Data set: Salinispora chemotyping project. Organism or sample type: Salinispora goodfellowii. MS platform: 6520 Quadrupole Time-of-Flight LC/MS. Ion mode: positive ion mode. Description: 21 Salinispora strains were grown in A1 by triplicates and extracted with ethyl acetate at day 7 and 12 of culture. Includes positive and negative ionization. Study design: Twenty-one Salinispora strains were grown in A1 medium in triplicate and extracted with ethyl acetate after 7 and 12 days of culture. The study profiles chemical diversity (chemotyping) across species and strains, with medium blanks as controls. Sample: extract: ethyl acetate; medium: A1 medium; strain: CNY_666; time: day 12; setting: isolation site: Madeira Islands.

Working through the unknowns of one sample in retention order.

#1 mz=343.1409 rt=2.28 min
199.059;110 C7H9N3O4+• / 227.057;64 C11H7N4O2+ loss of C6H12O2 / 227.091;52 C12H11N4O+ loss of C5H8O3 / 228.083;67 / 243.089;142 C14H13NO3+•
244.089;145 / 255.036;94 / 255.086;668 C13H11N4O2+ loss of C4H8O2 / 255.177;87 / 267.126;105
273.100;1000 / 274.097;102 / 295.117;247 C16H15N4O2+ loss of CH4O2 / 307.893;77 / 313.130;120 C16H17N4O3+ loss of CH2O
313.149;89 / 325.130;402 C17H17N4O3+ loss of H2O / 343.138;49 C17H19N4O4+ precursor
ID: Best ion formula, uncertain: C17H19N4O4+. Class: Quinolines and derivatives.
Possible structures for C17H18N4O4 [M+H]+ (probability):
- CC(C)C(=O)Nc1c(O)c(=N)c2ncc3cc(C(=O)CCO)[nH]c1c32 (in silico) 0.11
- CC(C)C(=O)Nc1cc(=N)c2ncc3cc(C(=O)C(O)CO)[nH]c1c32 (in silico) 0.03
- something else 0.86

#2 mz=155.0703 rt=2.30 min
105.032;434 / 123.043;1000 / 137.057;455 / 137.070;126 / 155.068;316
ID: Likely formula C8H10O3 ([M+H]+, ion C8H11O3+).

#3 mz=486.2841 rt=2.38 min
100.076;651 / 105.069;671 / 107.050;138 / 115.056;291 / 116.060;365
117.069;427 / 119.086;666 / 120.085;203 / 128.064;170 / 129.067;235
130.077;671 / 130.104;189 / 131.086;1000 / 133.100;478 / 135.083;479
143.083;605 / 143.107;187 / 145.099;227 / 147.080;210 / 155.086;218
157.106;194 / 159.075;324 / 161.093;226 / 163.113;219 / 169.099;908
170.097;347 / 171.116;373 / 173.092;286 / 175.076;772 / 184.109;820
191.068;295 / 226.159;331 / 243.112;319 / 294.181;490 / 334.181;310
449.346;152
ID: Small ions: 170.097 C12H12N+, 155.086 C12H11+, 133.100 C10H13+, 131.086 C10H11+, 119.086 C9H11+, 107.050 C7H7O+, 105.069 C8H9+, 100.076 C5H10NO+. No formula scored well. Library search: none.

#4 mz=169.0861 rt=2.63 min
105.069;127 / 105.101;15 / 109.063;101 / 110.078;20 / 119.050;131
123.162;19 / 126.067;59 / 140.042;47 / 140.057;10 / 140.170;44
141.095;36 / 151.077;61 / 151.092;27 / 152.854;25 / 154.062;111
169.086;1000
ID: Likely formula C9H12O3 ([M+H]+, ion C9H13O3+).

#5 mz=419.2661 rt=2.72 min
112.039;286 C5H6NO2+ / 114.104;54 / 115.101;117 / 117.070;273 C9H9+ / 128.102;195
138.098;61 / 141.070;182 C11H9+ / 142.098;1000 C6H12N3O+ / 145.066;59 C10H9O+ / 154.119;228
155.082;118 C7H11N2O2+ / 173.055;147 C6H9N2O4+ / 207.147;44 / 224.140;123 C11H18N3O2+ loss of C11H17NO2 / 260.171;78
ID: Likely formula C22H34N4O4 ([M+H]+, ion C22H35N4O4+). Class: Carboxylic acids and derivatives. This scan alone may not settle the call.

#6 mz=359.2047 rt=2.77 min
177.088;1000 / 178.093;113 / 207.099;401 C10H13N3O2+•
ID: Ion formula C14H27N6O5+; adduct and structure open. Class: Organonitrogen compounds.
Possible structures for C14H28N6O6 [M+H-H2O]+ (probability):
- COCN(CO)c1nc(N(COC)COC)nc(N(COC)COC)n1 0.30
- something else 0.70

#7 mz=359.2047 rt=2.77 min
122.045;119 / 150.075;77 C5H12NO4+ / 177.088;1000 C7H9N6+ loss of C7H18O5 / 178.089;101
ID: Ion formula C14H27N6O5+; adduct and structure open. Class: Organonitrogen compounds. This scan alone may not settle the call.
Possible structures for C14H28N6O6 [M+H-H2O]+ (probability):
- COCN(CO)c1nc(N(COC)COC)nc(N(COC)COC)n1 0.30
- something else 0.70

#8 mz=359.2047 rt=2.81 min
176.131;44 / 177.089;1000 / 207.084;292 / 207.099;215 C10H13N3O2+•
ID: Ion formula C14H27N6O5+; adduct and structure open. Class: Organonitrogen compounds. This scan alone may not settle the call.
Possible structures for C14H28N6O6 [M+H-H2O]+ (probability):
- COCN(CO)c1nc(N(COC)COC)nc(N(COC)COC)n1 0.30
- something else 0.70

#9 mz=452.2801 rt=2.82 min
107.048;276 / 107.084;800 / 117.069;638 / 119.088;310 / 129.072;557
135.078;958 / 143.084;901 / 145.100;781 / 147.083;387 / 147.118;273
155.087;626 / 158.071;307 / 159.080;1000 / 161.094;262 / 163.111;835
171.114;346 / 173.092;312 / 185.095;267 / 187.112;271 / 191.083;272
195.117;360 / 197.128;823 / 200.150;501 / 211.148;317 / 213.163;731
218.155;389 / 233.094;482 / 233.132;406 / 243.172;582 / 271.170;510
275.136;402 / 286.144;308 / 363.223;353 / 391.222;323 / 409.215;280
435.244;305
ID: Small ions: 147.118 C11H15+. Ranked ion formulas (unconfirmed): C20H42N3O6S+, score 0.09. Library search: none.

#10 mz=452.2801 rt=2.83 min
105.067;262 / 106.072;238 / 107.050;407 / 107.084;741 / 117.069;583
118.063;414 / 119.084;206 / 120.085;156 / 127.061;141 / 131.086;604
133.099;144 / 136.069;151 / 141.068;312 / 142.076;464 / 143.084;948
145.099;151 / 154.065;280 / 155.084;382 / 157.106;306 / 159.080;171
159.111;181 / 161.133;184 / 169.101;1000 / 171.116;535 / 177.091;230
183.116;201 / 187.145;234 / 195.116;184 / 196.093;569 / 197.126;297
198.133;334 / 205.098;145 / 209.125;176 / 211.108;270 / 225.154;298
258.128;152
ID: Best ion formula, uncertain: C28H38NO4+.

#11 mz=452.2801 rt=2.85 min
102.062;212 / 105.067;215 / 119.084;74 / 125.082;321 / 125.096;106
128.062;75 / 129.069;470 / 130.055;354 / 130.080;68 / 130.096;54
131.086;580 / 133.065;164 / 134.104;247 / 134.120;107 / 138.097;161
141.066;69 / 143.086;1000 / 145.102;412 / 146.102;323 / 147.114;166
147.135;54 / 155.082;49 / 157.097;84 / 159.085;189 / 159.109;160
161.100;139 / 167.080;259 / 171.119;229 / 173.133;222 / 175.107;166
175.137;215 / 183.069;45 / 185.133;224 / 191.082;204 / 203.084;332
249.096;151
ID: Best ion formula, uncertain: C28H38NO4+.

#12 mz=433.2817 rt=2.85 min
156.113;1000 C7H14N3O+ / 157.114;74 / 258.143;52 C11H20N3O4+ loss of C12H17N / 260.162;62 C11H22N3O4+ loss of C12H15N / 278.179;84
356.222;69 C22H30NO3+ loss of CH7N3O / 370.250;75 C22H32N3O2+ loss of CH5NO2 / 398.247;125 / 433.281;276 C23H37N4O4+ precursor
ID: Best ion formula, uncertain: C23H37N4O4+.

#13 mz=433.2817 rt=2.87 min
111.089;65 / 156.112;263 C7H14N3O+ / 156.138;32 C9H18NO+ / 278.170;21 / 388.266;20
398.246;23 C23H32N3O3+ loss of H2O + NH3 / 430.762;23 / 430.907;13 / 433.279;1000 C23H37N4O4+ precursor
ID: Best ion formula, uncertain: C23H37N4O4+. This scan alone may not settle the call.

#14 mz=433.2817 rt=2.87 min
111.066;96 C4H7N4+ / 116.107;105 C6H14NO+ / 117.065;131 C4H9N2O2+ / 128.116;270 / 129.071;101 C10H9+
145.063;215 C8H7N3+• / 156.112;1000 C7H14N3O+ / 200.101;65 C8H14N3O3+ / 214.163;148 / 233.169;125
260.167;169 / 260.195;40 C12H26N3O3+ loss of C11H11NO / 370.222;127 C22H30N2O3+•
ID: Best ion formula, uncertain: C23H37N4O4+. This scan alone may not settle the call.

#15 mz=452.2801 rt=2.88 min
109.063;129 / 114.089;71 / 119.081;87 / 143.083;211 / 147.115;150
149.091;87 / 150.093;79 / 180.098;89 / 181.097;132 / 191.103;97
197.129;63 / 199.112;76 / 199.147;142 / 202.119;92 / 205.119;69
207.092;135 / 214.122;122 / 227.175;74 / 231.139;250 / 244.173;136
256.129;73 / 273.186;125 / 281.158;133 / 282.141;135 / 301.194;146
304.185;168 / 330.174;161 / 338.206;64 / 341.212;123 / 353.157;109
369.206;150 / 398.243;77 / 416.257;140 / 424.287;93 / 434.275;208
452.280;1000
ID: Mass differences fit 2 H2O to 416.257. Small ions: 149.091 C5H13N2O3+. No formula scored well. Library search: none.
